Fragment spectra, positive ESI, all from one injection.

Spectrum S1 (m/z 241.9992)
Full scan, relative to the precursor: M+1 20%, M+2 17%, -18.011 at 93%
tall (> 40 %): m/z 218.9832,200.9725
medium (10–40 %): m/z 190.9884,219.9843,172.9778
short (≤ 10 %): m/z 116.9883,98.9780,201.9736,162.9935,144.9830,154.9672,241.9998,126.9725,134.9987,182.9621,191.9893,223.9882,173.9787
Reads as inorganic or metal-containing ion. RT 7.6 min. CE 40.

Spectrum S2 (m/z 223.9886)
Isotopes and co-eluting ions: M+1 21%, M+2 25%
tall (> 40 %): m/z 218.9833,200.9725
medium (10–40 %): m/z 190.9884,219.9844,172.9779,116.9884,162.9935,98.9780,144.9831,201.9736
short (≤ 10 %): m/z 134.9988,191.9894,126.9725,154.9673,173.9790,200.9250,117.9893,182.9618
Reads as metal adduct ion. RT 7.6 min. CE 40.

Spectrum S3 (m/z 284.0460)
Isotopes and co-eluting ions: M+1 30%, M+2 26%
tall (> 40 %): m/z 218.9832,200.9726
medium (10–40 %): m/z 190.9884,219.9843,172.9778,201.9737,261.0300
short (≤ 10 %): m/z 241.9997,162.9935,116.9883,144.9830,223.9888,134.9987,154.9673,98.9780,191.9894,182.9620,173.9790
Reads as inorganic or metal-containing ion. RT 7.6 min. CE 40.

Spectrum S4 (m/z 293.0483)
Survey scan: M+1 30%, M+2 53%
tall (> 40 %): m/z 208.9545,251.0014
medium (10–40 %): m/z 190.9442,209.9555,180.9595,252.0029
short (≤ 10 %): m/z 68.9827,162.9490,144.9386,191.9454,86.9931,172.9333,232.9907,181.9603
Reads as inorganic or metal-containing ion. RT 7.6 min. CE 40.

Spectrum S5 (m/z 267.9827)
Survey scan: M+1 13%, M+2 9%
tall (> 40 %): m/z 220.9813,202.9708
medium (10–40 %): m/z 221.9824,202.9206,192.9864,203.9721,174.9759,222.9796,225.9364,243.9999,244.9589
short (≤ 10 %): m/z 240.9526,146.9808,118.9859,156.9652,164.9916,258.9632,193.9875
Reads as inorganic or metal-containing ion. RT 7.6 min. CE 40.

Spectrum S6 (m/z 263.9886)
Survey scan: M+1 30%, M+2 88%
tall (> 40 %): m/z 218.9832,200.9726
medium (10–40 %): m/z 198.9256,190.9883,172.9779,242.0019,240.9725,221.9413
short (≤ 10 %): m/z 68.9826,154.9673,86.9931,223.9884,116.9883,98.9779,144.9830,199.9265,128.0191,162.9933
Reads as inorganic or metal-containing ion. RT 7.6 min. CE 40.

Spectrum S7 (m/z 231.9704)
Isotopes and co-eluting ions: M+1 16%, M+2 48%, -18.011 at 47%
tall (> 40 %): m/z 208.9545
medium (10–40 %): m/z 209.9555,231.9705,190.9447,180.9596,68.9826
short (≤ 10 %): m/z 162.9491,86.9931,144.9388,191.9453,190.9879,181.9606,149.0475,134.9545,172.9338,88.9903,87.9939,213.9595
Reads as inorganic or metal-containing ion. RT 7.6 min. CE 40.

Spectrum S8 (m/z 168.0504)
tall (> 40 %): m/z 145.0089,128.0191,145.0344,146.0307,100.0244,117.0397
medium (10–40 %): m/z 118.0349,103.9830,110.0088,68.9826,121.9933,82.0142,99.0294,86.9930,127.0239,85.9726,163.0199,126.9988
Probably not a sample metabolite as such: magnesium adduct ion, MgC6H10NO3+. The spectrum may be mixed. RT 7.6 min. CE 40.

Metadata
Sample origin: Homo sapiens
Instrument: Thermo Q Exactive HF-X Orbitrap
Run details: material: gastric cancer cells; method: positive ion mode; strain: SNU-668 Erastin-resistant; genotype: ESRP1 knockdown (shRNA); chromatography: Reversed phase; ACQUITY UPLC HSS T3 (100 x 2.1 mm, 1.8 µm); sample source: siESRP1_6
Title: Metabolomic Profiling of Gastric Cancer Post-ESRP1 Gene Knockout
